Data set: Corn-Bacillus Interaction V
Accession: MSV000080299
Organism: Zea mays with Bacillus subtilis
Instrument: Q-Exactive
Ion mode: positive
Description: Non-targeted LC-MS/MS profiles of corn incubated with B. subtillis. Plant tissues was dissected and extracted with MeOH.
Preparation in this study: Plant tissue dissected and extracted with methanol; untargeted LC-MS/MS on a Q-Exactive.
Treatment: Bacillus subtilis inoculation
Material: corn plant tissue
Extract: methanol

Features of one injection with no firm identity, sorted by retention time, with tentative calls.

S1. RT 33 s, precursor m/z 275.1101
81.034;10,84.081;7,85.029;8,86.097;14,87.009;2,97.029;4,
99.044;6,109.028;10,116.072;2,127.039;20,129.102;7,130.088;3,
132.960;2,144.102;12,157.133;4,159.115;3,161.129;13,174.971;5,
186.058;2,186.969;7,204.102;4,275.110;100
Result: Fragments with one fitting formula: 144.102 C7H14NO2+, 97.029 C5H5O2+, 86.097 C5H12N+, 85.029 C4H5O2+, 84.081 C5H10N+, 81.034 C5H5O+. Often a marker: 86.097 (leucine or isoleucine immonium), 84.081 (lysine or pipecolate immonium); isomers are possible.

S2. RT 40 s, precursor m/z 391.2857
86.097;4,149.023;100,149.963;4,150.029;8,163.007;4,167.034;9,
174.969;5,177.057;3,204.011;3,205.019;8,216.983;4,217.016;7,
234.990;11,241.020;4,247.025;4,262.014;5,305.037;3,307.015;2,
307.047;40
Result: Likely Dioctyl Phthalate, CCCCCCCCOC(=O)c1ccccc1C(=O)OCCCCCCCC or a close isomer (C24H38O4, [M+H]+). Class: Benzene and substituted derivatives. (p = 0.83).
Peak assignments: 167.034 C8H7O4+ | 149.023 C8H5O3+

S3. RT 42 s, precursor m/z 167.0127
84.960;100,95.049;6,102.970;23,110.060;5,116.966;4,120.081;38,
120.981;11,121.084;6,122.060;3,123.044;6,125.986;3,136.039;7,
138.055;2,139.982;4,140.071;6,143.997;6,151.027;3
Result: Probably not a sample metabolite as such: calcium adduct ion, CaC5H7N2O2+. (p = 0.86)

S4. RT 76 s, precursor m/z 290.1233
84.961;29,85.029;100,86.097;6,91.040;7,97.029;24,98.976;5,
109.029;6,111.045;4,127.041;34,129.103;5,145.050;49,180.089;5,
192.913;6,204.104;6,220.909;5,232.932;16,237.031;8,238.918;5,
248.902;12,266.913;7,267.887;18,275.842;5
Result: Tentatively Arbutin, OCC1OC(Oc2ccc(O)cc2)C(O)C(O)C1O or a related isomer (C12H16O7, [M+NH4]+). Class: Organooxygen compounds. (p = 0.52).
Candidates for C12H16O7 [M+NH4]+, with the chance of each: Arbutin, OCC1OC(Oc2ccc(O)cc2)C(O)C(O)C1O (47%) | Pyrocatechol monoglucoside, OCC1OC(Oc2ccccc2O)C(O)C(O)C1O (7%) | 6-(hydroxymethyl)-3-(2-hydroxyphenoxy)oxane-2,4,5-triol, OCC1OC(O)C(Oc2ccccc2O)C(O)C1O (3%) | something else (43%)
Peak assignments: 145.050 C6H9O4+ | 111.045 C6H7O2+ | 109.029 C6H5O2+ | 97.029 C5H5O2+ | 91.040 C3H7O3+ | 85.029 C4H5O2+

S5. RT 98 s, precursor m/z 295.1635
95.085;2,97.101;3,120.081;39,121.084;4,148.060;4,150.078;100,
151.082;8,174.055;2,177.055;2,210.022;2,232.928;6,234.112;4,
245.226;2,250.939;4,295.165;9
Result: Best ion formula, uncertain: C15H23N2O4+. This scan alone may not settle the call.

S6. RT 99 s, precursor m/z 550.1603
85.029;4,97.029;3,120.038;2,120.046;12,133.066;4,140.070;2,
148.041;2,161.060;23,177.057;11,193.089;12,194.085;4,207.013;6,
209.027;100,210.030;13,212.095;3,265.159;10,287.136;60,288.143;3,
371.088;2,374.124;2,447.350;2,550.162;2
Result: No confident match or formula.

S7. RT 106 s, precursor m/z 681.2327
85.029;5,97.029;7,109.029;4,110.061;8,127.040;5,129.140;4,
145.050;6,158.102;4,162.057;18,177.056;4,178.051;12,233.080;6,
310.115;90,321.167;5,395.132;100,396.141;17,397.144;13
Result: Fragments with one fitting formula: 127.040 C6H7O3+, 110.061 C6H8NO+, 97.029 C5H5O2+.

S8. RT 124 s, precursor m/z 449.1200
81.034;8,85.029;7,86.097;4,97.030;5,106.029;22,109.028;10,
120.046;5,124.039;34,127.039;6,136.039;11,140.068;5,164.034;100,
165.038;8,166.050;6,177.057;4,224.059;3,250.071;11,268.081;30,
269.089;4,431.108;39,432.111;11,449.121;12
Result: Losses from the precursor: H2O to 431.108. Fragments with one fitting formula: 85.029 C4H5O2+, 81.034 C5H5O+.

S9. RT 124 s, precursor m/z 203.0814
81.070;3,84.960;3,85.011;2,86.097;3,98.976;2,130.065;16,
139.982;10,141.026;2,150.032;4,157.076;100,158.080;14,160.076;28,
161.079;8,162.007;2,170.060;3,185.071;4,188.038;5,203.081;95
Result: Ion C11H11N2O2+, likely [M+H]+ of C11H10N2O2; structure open. (p = 0.89).
Peak assignments: 203.081 precursor | 160.076 C10H10NO+ (loss of HNCO) | 157.076 C10H9N2+ (loss of CH2O2) | 130.065 C9H8N+ (loss of C2H3NO2)

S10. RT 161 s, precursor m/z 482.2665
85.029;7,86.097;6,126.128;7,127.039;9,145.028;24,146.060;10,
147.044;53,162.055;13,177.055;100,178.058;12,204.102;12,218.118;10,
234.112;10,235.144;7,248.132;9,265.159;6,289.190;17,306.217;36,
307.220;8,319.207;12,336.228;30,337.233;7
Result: Fragments with one fitting formula: 126.128 C8H16N+, 86.097 C5H12N+, 85.029 C4H5O2+.

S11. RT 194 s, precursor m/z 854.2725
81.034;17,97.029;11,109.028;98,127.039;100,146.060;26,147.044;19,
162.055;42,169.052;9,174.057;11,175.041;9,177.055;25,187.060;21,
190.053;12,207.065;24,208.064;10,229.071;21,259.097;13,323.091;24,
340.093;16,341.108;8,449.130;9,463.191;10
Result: Fragments with one fitting formula: 97.029 C5H5O2+, 81.034 C5H5O+.

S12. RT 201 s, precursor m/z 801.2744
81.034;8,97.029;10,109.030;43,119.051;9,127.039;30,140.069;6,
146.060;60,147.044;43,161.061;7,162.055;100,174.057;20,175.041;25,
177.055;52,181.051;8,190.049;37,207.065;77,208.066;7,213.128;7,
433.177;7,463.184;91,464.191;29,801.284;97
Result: Fragments with one fitting formula: 97.029 C5H5O2+, 81.034 C5H5O+.

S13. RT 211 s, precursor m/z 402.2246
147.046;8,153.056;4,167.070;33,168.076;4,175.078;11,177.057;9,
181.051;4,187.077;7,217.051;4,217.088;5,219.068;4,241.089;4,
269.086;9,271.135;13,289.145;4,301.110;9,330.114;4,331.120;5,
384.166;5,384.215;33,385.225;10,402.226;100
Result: Best ion formula, uncertain: C21H33NNaO5+. This ion alone may not settle the call.

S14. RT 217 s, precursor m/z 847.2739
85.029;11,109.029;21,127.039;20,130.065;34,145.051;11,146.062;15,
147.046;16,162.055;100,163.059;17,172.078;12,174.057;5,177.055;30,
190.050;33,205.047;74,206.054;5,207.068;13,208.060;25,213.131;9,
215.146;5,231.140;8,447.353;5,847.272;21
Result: Fragments with one fitting formula: 130.065 C9H8N+, 127.039 C6H7O3+, 109.029 C6H5O2+, 85.029 C4H5O2+. Often a marker: 130.065 (indole methylene); isomers are possible.

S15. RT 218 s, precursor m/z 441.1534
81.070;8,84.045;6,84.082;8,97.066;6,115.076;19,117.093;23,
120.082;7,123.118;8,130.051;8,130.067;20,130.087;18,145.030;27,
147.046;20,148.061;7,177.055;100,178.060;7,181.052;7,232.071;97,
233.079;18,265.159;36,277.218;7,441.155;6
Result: Fragments with one fitting formula: 120.082 C8H10N+, 97.066 C6H9O+, 84.082 C5H10N+, 84.045 C4H6NO+, 81.070 C6H9+.
